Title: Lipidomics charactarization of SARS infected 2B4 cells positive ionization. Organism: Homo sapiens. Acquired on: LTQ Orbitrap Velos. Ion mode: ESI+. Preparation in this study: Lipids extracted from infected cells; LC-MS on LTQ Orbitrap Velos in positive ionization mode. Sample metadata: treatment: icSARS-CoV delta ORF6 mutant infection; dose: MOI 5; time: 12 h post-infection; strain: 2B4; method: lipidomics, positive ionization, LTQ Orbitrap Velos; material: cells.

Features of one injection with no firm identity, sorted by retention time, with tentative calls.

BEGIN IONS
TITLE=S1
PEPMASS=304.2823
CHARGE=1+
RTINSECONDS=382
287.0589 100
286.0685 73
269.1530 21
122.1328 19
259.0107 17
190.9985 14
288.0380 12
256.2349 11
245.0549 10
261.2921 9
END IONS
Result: The ion is C17H38NO3+. A better scan would help confirm this. Much of the strong signal is not assigned to this ion.

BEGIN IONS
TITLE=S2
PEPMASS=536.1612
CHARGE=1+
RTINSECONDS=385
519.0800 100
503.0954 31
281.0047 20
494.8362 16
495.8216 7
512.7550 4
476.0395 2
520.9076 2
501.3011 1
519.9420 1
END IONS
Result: Reads as siloxane background ion. A better scan would help confirm this. (p = 0.93)

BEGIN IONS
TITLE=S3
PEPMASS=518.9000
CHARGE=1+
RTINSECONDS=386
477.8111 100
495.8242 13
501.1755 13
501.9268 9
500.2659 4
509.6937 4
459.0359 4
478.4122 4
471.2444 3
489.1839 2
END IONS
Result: Reads as inorganic or metal-containing ion. A better scan would help confirm this. (p = 0.78)

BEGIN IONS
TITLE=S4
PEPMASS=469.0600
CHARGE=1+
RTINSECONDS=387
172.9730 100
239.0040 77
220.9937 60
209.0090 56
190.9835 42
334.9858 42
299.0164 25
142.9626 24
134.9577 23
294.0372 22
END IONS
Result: Reads as metal adduct ion. (p = 0.51)

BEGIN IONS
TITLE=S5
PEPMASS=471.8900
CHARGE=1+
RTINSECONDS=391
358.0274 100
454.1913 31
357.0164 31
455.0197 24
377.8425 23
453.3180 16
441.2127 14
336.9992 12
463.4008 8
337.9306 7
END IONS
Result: Reads as inorganic or metal-containing ion. A better scan would help confirm this. (p = 0.78)

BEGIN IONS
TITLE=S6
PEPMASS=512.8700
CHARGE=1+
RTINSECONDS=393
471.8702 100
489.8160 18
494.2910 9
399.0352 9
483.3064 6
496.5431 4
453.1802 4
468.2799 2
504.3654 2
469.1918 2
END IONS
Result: Reads as inorganic or metal-containing ion. A better scan would help confirm this. (p = 0.78)

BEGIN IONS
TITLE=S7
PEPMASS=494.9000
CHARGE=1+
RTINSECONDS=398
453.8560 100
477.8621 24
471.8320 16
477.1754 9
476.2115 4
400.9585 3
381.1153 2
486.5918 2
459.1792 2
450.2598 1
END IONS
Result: Reads as inorganic or metal-containing ion. A better scan would help confirm this. (p = 0.72)

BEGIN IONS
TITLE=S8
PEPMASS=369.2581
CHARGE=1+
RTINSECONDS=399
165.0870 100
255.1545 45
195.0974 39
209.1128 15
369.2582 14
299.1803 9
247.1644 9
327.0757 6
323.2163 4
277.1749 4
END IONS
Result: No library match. Ranked ion formulas (unconfirmed): C19H38NaO5+ (84% of fragment height).

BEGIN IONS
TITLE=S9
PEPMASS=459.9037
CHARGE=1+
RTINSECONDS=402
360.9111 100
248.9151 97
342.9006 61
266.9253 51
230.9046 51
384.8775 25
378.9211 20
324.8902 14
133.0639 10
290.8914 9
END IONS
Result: Reads as inorganic or metal-containing ion. (p = 0.80)

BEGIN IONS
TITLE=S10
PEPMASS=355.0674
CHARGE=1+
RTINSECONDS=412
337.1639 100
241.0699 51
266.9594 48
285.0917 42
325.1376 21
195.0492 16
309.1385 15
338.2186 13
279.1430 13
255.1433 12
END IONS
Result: Reads as siloxane background ion. A better scan would help confirm this. (p = 0.93)

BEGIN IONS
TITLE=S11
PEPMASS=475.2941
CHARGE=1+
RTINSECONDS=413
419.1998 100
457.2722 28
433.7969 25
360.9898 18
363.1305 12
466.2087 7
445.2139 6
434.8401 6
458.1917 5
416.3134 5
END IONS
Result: Tentative composition C28H44O4P+. A better scan would help confirm this. Much of the strong signal is not assigned to this ion.

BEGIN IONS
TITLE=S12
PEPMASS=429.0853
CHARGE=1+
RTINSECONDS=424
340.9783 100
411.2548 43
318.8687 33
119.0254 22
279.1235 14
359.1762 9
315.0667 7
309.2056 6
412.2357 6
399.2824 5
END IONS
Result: Reads as siloxane background ion. A better scan would help confirm this. (p = 0.93)

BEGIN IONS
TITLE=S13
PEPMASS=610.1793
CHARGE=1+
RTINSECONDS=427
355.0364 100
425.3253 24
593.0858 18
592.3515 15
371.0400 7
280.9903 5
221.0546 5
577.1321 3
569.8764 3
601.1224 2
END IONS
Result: Reads as siloxane background ion. A better scan would help confirm this. (p = 0.93)

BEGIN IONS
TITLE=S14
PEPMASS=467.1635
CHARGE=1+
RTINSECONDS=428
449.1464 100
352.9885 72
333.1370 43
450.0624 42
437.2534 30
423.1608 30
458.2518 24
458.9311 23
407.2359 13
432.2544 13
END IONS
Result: Tentative composition C24H28NaO8+. Much of the strong signal is not assigned to this ion.

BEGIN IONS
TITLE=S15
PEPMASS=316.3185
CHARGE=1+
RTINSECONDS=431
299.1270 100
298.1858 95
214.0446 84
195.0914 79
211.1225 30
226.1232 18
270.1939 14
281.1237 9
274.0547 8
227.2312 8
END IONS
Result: Tentative composition C19H42NO2+. Much of the strong signal is not assigned to this ion.

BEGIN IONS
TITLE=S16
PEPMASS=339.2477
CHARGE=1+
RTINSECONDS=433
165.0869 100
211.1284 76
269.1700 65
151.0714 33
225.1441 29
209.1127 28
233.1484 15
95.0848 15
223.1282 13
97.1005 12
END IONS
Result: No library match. Formula: undetermined. Low-mass fragments fit 97.1005 C7H13+, 95.0848 C7H11+.

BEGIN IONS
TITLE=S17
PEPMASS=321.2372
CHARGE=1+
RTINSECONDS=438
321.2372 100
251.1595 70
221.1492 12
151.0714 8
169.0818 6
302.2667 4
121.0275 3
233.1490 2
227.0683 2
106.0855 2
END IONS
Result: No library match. Ranked ion formulas (unconfirmed): C18H34NaO3+ (71% of fragment height).

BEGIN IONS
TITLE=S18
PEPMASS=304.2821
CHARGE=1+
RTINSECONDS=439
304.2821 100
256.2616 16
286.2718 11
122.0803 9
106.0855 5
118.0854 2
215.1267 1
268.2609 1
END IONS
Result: Tentatively N,N-bis(2-hydroxyethyl)tridecan-1-amine oxide, CCCCCCCCCCCCC[N+]([O-])(CCO)CCO or a related isomer (C17H37NO3, [M+H]+). Likely class: Organonitrogen compounds. (p = 0.52).
Candidates for C17H37NO3 [M+H]+, with the chance of each: 0.38 N,N-bis(2-hydroxyethyl)tridecan-1-amine oxide, CCCCCCCCCCCCC[N+]([O-])(CCO)CCO; 0.62 something else
Peak formulas, by exact mass: m/z 106.0855 C4H12NO2+; m/z 118.0854 C5H12NO2+; m/z 122.0803 C4H12NO3+; m/z 256.2616 C16H34NO+; m/z 286.2718 C17H36NO2+; m/z 304.2821 precursor

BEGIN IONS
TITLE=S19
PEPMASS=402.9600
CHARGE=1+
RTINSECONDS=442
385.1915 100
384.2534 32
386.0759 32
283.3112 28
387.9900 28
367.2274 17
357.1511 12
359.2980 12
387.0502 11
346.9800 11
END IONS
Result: Reads as inorganic or metal-containing ion. A better scan would help confirm this. (p = 0.78)

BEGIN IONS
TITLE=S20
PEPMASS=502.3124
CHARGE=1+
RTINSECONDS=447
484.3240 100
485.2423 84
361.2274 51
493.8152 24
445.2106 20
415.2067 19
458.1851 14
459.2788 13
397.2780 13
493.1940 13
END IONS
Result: Tentative composition C29H44NO6+. A better scan would help confirm this. Much of the strong signal is not assigned to this ion.

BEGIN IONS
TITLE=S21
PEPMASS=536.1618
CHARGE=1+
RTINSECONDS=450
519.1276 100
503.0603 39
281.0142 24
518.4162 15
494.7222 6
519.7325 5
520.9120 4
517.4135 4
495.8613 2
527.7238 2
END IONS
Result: Reads as siloxane background ion. A better scan would help confirm this. (p = 0.93)

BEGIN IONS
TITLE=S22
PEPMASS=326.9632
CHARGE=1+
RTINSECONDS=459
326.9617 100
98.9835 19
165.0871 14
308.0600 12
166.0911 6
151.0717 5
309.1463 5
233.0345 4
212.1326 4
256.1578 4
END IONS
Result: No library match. Formula: undetermined.

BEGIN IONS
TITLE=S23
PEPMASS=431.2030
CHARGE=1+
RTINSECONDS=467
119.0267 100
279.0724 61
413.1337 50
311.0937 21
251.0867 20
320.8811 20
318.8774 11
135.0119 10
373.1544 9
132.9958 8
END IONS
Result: The ion is C24H31O7+. A better scan would help confirm this. Much of the strong signal is not assigned to this ion.

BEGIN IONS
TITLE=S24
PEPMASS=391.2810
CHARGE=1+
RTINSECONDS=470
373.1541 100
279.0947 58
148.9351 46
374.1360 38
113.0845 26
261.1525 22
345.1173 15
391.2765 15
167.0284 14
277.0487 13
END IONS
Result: Tentative composition C24H39O4+. Much of the strong signal is not assigned to this ion.

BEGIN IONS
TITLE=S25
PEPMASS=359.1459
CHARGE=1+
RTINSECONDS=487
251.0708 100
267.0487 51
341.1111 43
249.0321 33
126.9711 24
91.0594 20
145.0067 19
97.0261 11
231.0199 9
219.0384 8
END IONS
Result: Tentative composition C20H23O6+. A better scan would help confirm this. Much of the strong signal is not assigned to this ion.

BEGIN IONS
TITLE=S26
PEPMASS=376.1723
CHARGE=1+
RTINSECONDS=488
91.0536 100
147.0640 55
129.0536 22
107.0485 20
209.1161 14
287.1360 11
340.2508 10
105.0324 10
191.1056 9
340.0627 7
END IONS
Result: Likely formula C20H22O6 ([M+NH4]+, ion C20H26NO6+). (p = 0.83).
Candidates for C20H22O6 [M+NH4]+, with the chance of each: 0.13 OCC(O)C1OC(c2ccccc2)OC2COC(c3ccccc3)OC21; 0.08 OC1COC(c2ccccc2)OC1C(O)C1COC(c2ccccc2)O1; 0.08 OCC1OC(c2ccccc2)OC2C(CO)OC(c3ccccc3)OC12; 0.07 OC(C1COC(c2ccccc2)O1)C(O)C1COC(c2ccccc2)O1; 0.05 OC1COC(c2ccccc2)OC(C2COC(c3ccccc3)O2)C1O; 0.59 something else
Peak formulas, by exact mass: m/z 91.0536 C7H7+; m/z 105.0324 C7H5O+; m/z 107.0485 C7H7O+; m/z 129.0536 C6H9O3+; m/z 147.0640 C6H11O4+; m/z 191.1056 C12H15O2+; m/z 209.1161 C12H17O3+

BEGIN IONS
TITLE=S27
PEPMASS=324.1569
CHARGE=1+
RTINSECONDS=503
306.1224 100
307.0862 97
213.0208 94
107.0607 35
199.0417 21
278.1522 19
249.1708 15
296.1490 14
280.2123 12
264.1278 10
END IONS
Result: Tentative composition C20H22NO3+. Much of the strong signal is not assigned to this ion.

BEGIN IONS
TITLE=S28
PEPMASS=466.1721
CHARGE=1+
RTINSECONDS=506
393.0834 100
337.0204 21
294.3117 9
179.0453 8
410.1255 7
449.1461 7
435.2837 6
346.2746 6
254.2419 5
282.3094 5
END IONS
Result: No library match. Ranked ion formulas (unconfirmed): C28H24N3O4+ (50% of fragment height). The first would be C28H23N3O4 as [M+H]+. Under C28H24N3O4+: peaks explained: 449.1461 C28H21N2O4+, 393.0834 C24H13N2O4+.

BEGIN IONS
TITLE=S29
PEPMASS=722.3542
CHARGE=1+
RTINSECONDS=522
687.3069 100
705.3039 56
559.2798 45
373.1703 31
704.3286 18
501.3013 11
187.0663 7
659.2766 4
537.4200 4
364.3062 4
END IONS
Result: Tentative composition C33H56NO16+. A better scan would help confirm this.

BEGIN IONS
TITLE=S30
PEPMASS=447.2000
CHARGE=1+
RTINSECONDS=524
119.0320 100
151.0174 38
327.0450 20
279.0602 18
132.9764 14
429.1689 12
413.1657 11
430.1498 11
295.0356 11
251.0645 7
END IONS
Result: The ion is C24H31O8+. A better scan would help confirm this. Much of the strong signal is not assigned to this ion.

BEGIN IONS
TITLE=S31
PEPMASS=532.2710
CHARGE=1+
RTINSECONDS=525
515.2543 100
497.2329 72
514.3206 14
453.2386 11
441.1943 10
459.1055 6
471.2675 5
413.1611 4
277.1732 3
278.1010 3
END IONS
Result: Tentative composition C25H42NO11+. Another ion of the same compound would help confirm this. Much of the strong signal is not assigned to this ion.

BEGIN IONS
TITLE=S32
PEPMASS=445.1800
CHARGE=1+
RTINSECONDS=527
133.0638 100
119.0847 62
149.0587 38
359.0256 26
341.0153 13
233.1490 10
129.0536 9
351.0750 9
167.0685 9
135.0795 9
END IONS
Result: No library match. Ranked ion formulas (unconfirmed): C22H30NaO8+ (71% of fragment height). Low-mass fragments fit 135.0795 C9H11O+, 129.0536 C6H9O3+, 119.0847 C9H11+.

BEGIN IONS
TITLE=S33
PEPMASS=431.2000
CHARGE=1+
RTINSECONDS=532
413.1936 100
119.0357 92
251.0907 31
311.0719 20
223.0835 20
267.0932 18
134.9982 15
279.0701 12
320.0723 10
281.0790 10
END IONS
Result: Tentative composition C24H31O7+. A better scan would help confirm this. Much of the strong signal is not assigned to this ion.

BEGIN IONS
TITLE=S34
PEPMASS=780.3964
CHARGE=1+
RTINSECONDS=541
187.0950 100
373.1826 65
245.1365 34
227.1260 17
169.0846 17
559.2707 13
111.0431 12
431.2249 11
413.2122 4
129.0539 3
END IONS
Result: Likely formula C36H58O17 ([M+NH4]+, ion C36H62NO17+). (p = 0.75).
Peak formulas, by exact mass: m/z 111.0431 C6H7O2+; m/z 169.0846 C9H13O3+; m/z 187.0950 C9H15O4+; m/z 227.1260 C12H19O4+; m/z 245.1365 C12H21O5+; m/z 373.1826 C18H29O8+; m/z 413.2122 C21H33O8+; m/z 431.2249 C21H35O9+; m/z 559.2707 C27H43O12+
